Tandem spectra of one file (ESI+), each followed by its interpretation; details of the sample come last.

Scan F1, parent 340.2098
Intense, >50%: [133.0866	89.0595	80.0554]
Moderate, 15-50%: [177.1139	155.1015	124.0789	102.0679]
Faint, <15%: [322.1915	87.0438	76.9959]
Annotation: Ion formula probably C18H30NO5+. A better scan would help confirm this. Observed at 2.5 min.
Fragment ions: 87.0438 = C4H7O2+

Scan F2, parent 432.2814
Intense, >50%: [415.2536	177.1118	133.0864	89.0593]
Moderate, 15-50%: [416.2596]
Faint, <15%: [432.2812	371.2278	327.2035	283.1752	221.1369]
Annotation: [M+NH4]+ of C18H38O10, probably Nonaethylene glycol, OCCOCCOCCOCCOCCOCCOCCOCCOCCO. Observed at 2.2 min.
Ranked candidates for C18H38O10 [M+NH4]+: Nonaethylene glycol, OCCOCCOCCOCCOCCOCCOCCOCCOCCO 0.85 | something else 0.15
Fragment ions: 89.0593 = C4H9O2+ | 133.0864 = C6H13O3+ | 177.1118 = C8H17O4+ | 221.1369 = C10H21O5+ | 283.1752 = C12H27O7+ loss of C6H15NO3 | 371.2278 = C16H35O9+ loss of C2H7NO | 415.2536 = C18H39O10+ loss of NH3 | 432.2812 = precursor

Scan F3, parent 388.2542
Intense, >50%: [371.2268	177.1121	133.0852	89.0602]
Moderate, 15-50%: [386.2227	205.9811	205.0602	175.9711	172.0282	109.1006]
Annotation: [M+NH4]+ of C16H34O9, probably Octaethylene glycol, OCCOCCOCCOCCOCCOCCOCCOCCO. Observed at 1.8 min.
Ranked candidates for C16H34O9 [M+NH4]+: Octaethylene glycol, OCCOCCOCCOCCOCCOCCOCCOCCO 0.83 | something else 0.17
Fragment ions: 89.0602 = C4H9O2+ | 109.1006 = C8H13+ | 133.0852 = C6H13O3+ | 177.1121 = C8H17O4+ | 371.2268 = C16H35O9+ loss of NH3

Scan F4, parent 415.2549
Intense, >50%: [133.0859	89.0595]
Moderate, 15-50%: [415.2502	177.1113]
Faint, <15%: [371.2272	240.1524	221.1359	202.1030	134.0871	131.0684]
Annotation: [M+H]+ of C18H38O10, probably Nonaethylene glycol, OCCOCCOCCOCCOCCOCCOCCOCCOCCO. A better scan would help confirm this. Observed at 2.1 min.
Ranked candidates for C18H38O10 [M+H]+: Nonaethylene glycol, OCCOCCOCCOCCOCCOCCOCCOCCOCCO 0.90 | something else 0.10
Fragment ions: 89.0595 = C4H9O2+ | 133.0859 = C6H13O3+ | 177.1113 = C8H17O4+ | 371.2272 = C16H35O9+ loss of C2H4O | 415.2502 = precursor

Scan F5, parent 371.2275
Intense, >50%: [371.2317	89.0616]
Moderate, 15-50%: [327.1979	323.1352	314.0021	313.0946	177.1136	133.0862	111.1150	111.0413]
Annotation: Small ions: 133.0862 C6H13O3+. Observed at 1.9 min.

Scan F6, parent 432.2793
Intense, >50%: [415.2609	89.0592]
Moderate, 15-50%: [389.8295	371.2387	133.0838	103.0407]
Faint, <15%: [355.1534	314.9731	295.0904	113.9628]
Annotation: Ion formula probably C18H42NO10+. A better scan would help confirm this. Much of the strong signal is not assigned to this ion. Observed at 2.0 min.

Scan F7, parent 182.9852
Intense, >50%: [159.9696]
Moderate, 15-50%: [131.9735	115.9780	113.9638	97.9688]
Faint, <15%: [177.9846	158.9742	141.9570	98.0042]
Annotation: Likely inorganic or metal-containing ion. Observed at 1.8 min.

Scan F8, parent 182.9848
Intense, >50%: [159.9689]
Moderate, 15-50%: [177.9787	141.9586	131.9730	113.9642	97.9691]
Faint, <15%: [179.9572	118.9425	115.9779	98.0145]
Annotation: Likely inorganic or metal-containing ion. Observed at 1.7 min.

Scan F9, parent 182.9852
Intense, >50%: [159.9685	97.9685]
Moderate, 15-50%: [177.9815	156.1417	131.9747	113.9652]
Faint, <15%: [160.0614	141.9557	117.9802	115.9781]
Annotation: Likely inorganic or metal-containing ion. Observed at 2.1 min.

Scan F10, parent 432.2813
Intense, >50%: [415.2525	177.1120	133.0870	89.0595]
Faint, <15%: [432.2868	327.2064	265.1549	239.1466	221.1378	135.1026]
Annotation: Ion formula probably C18H42NO10+. A better scan would help confirm this. Observed at 2.1 min.
Fragment ions: 89.0595 = C4H9O2+ | 135.1026 = C6H15O3+ | 177.1120 = C8H17O4+ | 221.1378 = C10H21O5+ | 415.2525 = C18H39O10+ loss of NH3

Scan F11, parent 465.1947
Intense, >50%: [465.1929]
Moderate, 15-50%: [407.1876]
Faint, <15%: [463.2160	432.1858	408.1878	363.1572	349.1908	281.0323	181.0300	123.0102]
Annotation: No confident match or formula. Observed at 2.3 min.

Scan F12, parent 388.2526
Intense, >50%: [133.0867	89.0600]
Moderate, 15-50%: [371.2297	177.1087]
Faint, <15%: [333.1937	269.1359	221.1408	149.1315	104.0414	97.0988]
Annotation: [M+NH4]+ of C16H34O9, probably Octaethylene glycol, OCCOCCOCCOCCOCCOCCOCCOCCO. Observed at 1.8 min.
Ranked candidates for C16H34O9 [M+NH4]+: Octaethylene glycol, OCCOCCOCCOCCOCCOCCOCCOCCO 0.82 | something else 0.18
Fragment ions: 89.0600 = C4H9O2+ | 133.0867 = C6H13O3+ | 149.1315 = C11H17+ | 371.2297 = C16H35O9+ loss of NH3

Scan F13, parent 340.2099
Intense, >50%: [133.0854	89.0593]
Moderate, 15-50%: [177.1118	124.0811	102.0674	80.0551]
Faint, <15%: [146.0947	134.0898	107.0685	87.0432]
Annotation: Small ions: 89.0593 C4H9O2+, 87.0432 C4H7O2+. Formula candidates: C18H30NO5+ 0.14. Observed at 2.5 min.

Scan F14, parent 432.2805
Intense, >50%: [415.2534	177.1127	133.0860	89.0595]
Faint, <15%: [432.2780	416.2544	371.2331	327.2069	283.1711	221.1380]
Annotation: [M+NH4]+ of C18H38O10, probably Nonaethylene glycol, OCCOCCOCCOCCOCCOCCOCCOCCOCCO. Observed at 2.2 min.
Ranked candidates for C18H38O10 [M+NH4]+: Nonaethylene glycol, OCCOCCOCCOCCOCCOCCOCCOCCOCCO 0.85 | something else 0.15
Fragment ions: 89.0595 = C4H9O2+ | 133.0860 = C6H13O3+ | 177.1127 = C8H17O4+ | 221.1380 = C10H21O5+ | 415.2534 = C18H39O10+ loss of NH3 | 432.2780 = precursor

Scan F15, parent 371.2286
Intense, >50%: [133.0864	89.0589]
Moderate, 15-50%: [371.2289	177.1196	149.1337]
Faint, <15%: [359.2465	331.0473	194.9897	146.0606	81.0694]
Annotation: Ion formula probably C16H35O9+. A better scan would help confirm this. Observed at 1.8 min.
Fragment ions: 81.0694 = C6H9+ | 89.0589 = C4H9O2+ | 133.0864 = C6H13O3+ | 371.2289 = precursor

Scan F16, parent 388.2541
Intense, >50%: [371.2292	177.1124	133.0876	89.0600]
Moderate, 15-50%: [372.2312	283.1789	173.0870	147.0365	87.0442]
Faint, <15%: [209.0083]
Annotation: Ion formula probably C16H38NO9+. Observed at 1.8 min.
Fragment ions: 87.0442 = C4H7O2+ | 89.0600 = C4H9O2+ | 177.1124 = C8H17O4+ | 283.1789 = C15H25NO4+• | 371.2292 = C16H35O9+ loss of NH3

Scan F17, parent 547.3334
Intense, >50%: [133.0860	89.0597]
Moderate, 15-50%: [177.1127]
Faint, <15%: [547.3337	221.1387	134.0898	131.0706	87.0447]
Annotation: [M+H]+ of C24H50O13, probably dodecaethylene glycol, OCCOCCOCCOCCOCCOCCOCCOCCOCCOCCOCCOCCO. Observed at 2.4 min.
Ranked candidates for C24H50O13 [M+H]+: dodecaethylene glycol, OCCOCCOCCOCCOCCOCCOCCOCCOCCOCCOCCOCCO 0.71 | something else 0.29
Fragment ions: 87.0447 = C4H7O2+ | 89.0597 = C4H9O2+ | 131.0706 = C6H11O3+ | 133.0860 = C6H13O3+ | 177.1127 = C8H17O4+ | 221.1387 = C10H21O5+ | 547.3337 = precursor

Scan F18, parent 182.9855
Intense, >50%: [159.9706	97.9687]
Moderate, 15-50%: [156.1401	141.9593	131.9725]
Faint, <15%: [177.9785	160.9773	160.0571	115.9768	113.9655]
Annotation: Likely inorganic or metal-containing ion. Observed at 2.1 min.

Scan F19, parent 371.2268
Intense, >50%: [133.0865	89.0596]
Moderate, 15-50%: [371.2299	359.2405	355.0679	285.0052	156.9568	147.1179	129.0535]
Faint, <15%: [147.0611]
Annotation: Ion formula probably C16H35O9+. A better scan would help confirm this. Observed at 1.9 min.

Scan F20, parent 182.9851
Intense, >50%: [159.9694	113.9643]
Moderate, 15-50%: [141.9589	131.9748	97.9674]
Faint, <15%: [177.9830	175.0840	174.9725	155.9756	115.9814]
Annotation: Likely inorganic or metal-containing ion. Observed at 1.7 min.

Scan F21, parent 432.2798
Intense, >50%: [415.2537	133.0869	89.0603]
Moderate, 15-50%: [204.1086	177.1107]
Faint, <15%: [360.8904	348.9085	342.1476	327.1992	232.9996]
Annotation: Ion formula probably C18H42NO10+. Observed at 2.1 min.
Fragment ions: 89.0603 = C4H9O2+ | 133.0869 = C6H13O3+ | 327.1992 = C14H31O8+ loss of C4H11NO2 | 415.2537 = C18H39O10+ loss of NH3

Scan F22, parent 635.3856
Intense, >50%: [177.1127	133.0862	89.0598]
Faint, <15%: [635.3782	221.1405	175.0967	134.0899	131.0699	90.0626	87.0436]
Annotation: [M+H]+ of C28H58O15, probably HO-PEG14-OH, OCCOCCOCCOCCOCCOCCOCCOCCOCCOCCOCCOCCOCCOCCO. Observed at 2.5 min.
Ranked candidates for C28H58O15 [M+H]+: HO-PEG14-OH, OCCOCCOCCOCCOCCOCCOCCOCCOCCOCCOCCOCCOCCOCCO 0.80 | something else 0.20
Fragment ions: 87.0436 = C4H7O2+ | 89.0598 = C4H9O2+ | 131.0699 = C6H11O3+ | 133.0862 = C6H13O3+ | 175.0967 = C8H15O4+ | 177.1127 = C8H17O4+ | 635.3782 = precursor

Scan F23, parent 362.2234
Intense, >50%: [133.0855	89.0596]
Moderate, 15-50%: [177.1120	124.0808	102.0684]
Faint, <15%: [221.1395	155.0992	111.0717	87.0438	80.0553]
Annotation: Small ions: 89.0596 C4H9O2+, 87.0438 C4H7O2+. Observed at 2.5 min.

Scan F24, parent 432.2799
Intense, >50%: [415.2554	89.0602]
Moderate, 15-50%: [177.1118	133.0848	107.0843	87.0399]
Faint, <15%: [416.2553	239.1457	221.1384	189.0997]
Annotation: Ion formula probably C18H42NO10+. A better scan would help confirm this. Observed at 2.1 min.
Fragment ions: 89.0602 = C4H9O2+ | 133.0848 = C6H13O3+ | 177.1118 = C8H17O4+ | 221.1384 = C10H21O5+ | 415.2554 = C18H39O10+ loss of NH3

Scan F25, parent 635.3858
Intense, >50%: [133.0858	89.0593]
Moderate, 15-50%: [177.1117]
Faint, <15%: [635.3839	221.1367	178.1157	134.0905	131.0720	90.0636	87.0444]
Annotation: [M+H]+ of C28H58O15, probably HO-PEG14-OH, OCCOCCOCCOCCOCCOCCOCCOCCOCCOCCOCCOCCOCCOCCO. Likely class: Organooxygen compounds. Observed at 2.5 min.
Ranked candidates for C28H58O15 [M+H]+: HO-PEG14-OH, OCCOCCOCCOCCOCCOCCOCCOCCOCCOCCOCCOCCOCCOCCO 0.79 | something else 0.21
Fragment ions: 87.0444 = C4H7O2+ | 89.0593 = C4H9O2+ | 133.0858 = C6H13O3+ | 177.1117 = C8H17O4+ | 635.3839 = precursor

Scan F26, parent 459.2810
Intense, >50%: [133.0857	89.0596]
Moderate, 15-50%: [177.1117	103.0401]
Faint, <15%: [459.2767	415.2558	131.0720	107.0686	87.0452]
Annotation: [M+H]+ of C20H42O11, probably decaethylene glycol, OCCOCCOCCOCCOCCOCCOCCOCCOCCOCCO. Observed at 2.3 min.
Ranked candidates for C20H42O11 [M+H]+: decaethylene glycol, OCCOCCOCCOCCOCCOCCOCCOCCOCCOCCO 0.88 | something else 0.12
Fragment ions: 89.0596 = C4H9O2+ | 133.0857 = C6H13O3+ | 177.1117 = C8H17O4+ | 415.2558 = C18H39O10+ loss of C2H4O | 459.2767 = precursor

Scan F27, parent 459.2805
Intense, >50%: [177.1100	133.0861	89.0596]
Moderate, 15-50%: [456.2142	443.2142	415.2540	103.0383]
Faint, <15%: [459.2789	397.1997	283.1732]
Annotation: [M+H]+ of C20H42O11, probably decaethylene glycol, OCCOCCOCCOCCOCCOCCOCCOCCOCCOCCO. Observed at 2.2 min.
Ranked candidates for C20H42O11 [M+H]+: decaethylene glycol, OCCOCCOCCOCCOCCOCCOCCOCCOCCOCCO 0.82 | something else 0.18
Fragment ions: 89.0596 = C4H9O2+ | 103.0383 = C4H7O3+ | 133.0861 = C6H13O3+ | 283.1732 = C12H27O7+ loss of C8H16O4 | 415.2540 = C18H39O10+ loss of C2H4O | 459.2789 = precursor

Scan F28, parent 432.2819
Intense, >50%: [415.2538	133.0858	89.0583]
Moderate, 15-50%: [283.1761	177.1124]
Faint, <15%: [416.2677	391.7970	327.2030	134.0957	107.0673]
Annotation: [M+NH4]+ of C18H38O10, probably Nonaethylene glycol, OCCOCCOCCOCCOCCOCCOCCOCCOCCO. Observed at 2.1 min.
Ranked candidates for C18H38O10 [M+NH4]+: Nonaethylene glycol, OCCOCCOCCOCCOCCOCCOCCOCCOCCO 0.80 | something else 0.20
Fragment ions: 133.0858 = C6H13O3+ | 177.1124 = C8H17O4+ | 283.1761 = C12H27O7+ loss of C6H15NO3 | 327.2030 = C14H31O8+ loss of C4H11NO2 | 415.2538 = C18H39O10+ loss of NH3

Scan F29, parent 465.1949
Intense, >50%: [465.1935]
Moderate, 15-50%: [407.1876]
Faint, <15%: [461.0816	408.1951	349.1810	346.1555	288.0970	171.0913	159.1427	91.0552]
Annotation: Small ions: 171.0913 C11H11N2+, 91.0552 C7H7+. Observed at 2.2 min.

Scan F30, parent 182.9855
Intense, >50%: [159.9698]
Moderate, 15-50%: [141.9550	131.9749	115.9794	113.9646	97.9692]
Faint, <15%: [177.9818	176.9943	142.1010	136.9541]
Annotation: Likely inorganic or metal-containing ion. Observed at 1.7 min.

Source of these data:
Sample origin: Homo sapiens
Instrument: maXis
Study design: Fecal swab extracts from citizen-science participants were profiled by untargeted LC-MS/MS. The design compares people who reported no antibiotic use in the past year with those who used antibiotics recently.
Material: feces (swab extract)
Method: RP C18 LC-MS/MS positive, maXis qTOF
Extract: 90% ethanol
Dataset: AMG 500 antibiotics 09222016
